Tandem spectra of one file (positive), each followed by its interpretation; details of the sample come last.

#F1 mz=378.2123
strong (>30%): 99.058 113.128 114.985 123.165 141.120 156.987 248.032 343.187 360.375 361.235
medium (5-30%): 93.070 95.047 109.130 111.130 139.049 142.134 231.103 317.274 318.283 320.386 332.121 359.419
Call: Fragments with one fitting formula: 142.134 C7H16N3+, 93.070 C7H9+. tR 966 s.

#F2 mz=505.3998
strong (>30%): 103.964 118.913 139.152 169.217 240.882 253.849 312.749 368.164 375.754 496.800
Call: Tentative composition C30H53N2O4+. This scan alone may not settle the call. tR 956 s.

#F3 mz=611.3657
strong (>30%): 499.241 [C32H36O3P+]
medium (5-30%): 443.178 [C28H28O3P+] 500.244 555.304 [C36H44O3P+]
weak (<5%): 387.115 444.182 556.307
Call: Tentative composition C40H52O3P+. (p = 0.66). tR 963 s.
Chance of each structure for C40H51O3P [M+H]+: CC(C)(C)c1ccc(OP(Oc2ccc(-c3ccccc3)cc2)Oc2ccc(C(C)(C)C)cc2C(C)(C)C)c(C(C)(C)C)c1 (in silico), p=0.10; other, p=0.90

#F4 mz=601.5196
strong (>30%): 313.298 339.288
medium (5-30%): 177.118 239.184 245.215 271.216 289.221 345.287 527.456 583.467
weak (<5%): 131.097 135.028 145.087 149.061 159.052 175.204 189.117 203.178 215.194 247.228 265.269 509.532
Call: Tentative composition C39H69O4+. This scan alone may not settle the call. tR 975 s.

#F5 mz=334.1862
strong (>30%): 97.065 [C6H9O+] 99.045 [C5H7O2+] 101.060 [C5H9O2+] 109.065 [C7H9O+] 109.101 [C8H13+] 111.080 [C7H11O+] 113.060 [C6H9O2+] 115.076 [C6H11O2+] 119.086 [C9H11+] 123.081 [C8H11O+] 131.071 [C6H11O3+] 254.721 316.186 316.232
medium (5-30%): 104.927 159.034 251.926
Call: Tentative composition C15H28NO7+. The call may need more than this one scan. (p = 0.79). tR 957 s.

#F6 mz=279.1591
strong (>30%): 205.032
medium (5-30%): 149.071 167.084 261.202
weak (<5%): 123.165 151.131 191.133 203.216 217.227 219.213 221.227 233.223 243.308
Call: Ion formula C16H23O4+; adduct and structure open. This scan alone may not settle the call. Some main peaks are unassigned, so the spectrum may be mixed. tR 969 s.

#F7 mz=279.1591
strong (>30%): 149.024 [C8H5O3+]
medium (5-30%): 109.101 [C8H13+] 123.081 [C8H11O+] 137.096 [C9H13O+] 151.113 [C10H15O+] 279.157 [C16H23O4+ (precursor)]
weak (<5%): 95.086 107.086 121.101 139.112 163.113 191.105 218.140 224.928 261.146 261.185 261.221
Call: Likely formula C16H22O4 ([M+H]+, ion C16H23O4+). (p = 0.95). tR 969 s.
Chance of each structure for C16H22O4 [M+H]+: Dibutyl phthalate, CCCCOC(=O)c1ccccc1C(=O)OCCCC, p=0.30; Diisobutyl phthalate, CC(C)COC(=O)c1ccccc1C(=O)OCC(C)C, p=0.07; MEHP, CCCCC(CC)COC(=O)c1ccccc1C(=O)O, p=0.05; other, p=0.58

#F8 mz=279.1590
strong (>30%): 149.024 [C8H5O3+] 279.157 [C16H23O4+ (precursor)]
medium (5-30%): 109.101 [C8H13+] 137.097 [C9H13O+]
weak (<5%): 99.043 107.085 107.874 110.857 119.086 121.102 [C9H13+] 121.158 123.041 123.080 135.116 [C10H15+] 167.076 171.098 172.816 219.177 233.115 243.140 261.148 [C16H21O3+] 261.223
Call: Likely formula C16H22O4 ([M+H]+, ion C16H23O4+). (p = 0.85). tR 959 s.
Chance of each structure for C16H22O4 [M+H]+: Dibutyl phthalate, CCCCOC(=O)c1ccccc1C(=O)OCCCC, p=0.10; Diisobutyl phthalate, CC(C)COC(=O)c1ccccc1C(=O)OCC(C)C, p=0.05; Octyl hydrogen phthalate, CCCCCCCCOC(=O)c1ccccc1C(=O)O, p=0.05; other, p=0.80

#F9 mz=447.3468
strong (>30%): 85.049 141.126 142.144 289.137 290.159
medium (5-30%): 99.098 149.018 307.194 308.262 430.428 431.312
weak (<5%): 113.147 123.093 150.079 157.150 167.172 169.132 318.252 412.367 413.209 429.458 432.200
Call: Tentative composition C28H47O4+. This scan alone may not settle the call. Some main peaks are unassigned, so the spectrum may be mixed. tR 965 s.

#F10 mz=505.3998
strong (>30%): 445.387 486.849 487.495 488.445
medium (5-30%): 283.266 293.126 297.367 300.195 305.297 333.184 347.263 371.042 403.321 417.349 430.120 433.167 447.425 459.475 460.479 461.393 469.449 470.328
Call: Tentative composition C30H53N2O4+. This scan alone may not settle the call. Some main peaks are unassigned, so the spectrum may be mixed. tR 956 s.

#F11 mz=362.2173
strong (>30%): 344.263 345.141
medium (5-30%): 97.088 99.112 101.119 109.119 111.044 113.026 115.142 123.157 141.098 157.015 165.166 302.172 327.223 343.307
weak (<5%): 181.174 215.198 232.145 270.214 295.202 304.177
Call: Ion formula C17H32NO7+; adduct and structure open. This scan alone may not settle the call. Some main peaks are unassigned, so the spectrum may be mixed. tR 953 s.

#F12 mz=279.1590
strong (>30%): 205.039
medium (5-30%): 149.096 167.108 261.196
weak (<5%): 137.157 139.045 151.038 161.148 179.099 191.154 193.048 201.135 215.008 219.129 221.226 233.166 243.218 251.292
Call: Ion formula C16H23O4+; adduct and structure open. This scan alone may not settle the call. Some main peaks are unassigned, so the spectrum may be mixed. tR 959 s.

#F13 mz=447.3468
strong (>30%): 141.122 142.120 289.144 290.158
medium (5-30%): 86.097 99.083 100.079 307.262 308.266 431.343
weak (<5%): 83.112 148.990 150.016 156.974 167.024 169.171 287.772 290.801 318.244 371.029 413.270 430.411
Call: Tentative composition C28H47O4+. This scan alone may not settle the call. Some main peaks are unassigned, so the spectrum may be mixed. tR 956 s.

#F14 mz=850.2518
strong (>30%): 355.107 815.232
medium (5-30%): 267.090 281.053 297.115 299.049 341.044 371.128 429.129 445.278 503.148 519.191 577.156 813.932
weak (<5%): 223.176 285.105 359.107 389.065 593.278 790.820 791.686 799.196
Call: Likely siloxane background ion. This scan alone may not settle the call. (p = 0.93). tR 968 s.

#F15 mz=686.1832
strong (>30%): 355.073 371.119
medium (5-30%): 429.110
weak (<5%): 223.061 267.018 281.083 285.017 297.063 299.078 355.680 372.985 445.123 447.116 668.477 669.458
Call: Likely siloxane background ion. This scan alone may not settle the call. (p = 0.93). tR 976 s.

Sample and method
Species: Homo sapiens
Instrument: LTQ Orbitrap Velos
Preparation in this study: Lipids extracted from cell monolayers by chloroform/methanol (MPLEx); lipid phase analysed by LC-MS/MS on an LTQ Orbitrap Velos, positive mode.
Time: 0 h
Extract: chloroform/methanol lipid phase (MPLEx)
Method: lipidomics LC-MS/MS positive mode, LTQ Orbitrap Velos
Treatment: Ebola virus infection
Material: hepatocarcinoma cell line cells
Data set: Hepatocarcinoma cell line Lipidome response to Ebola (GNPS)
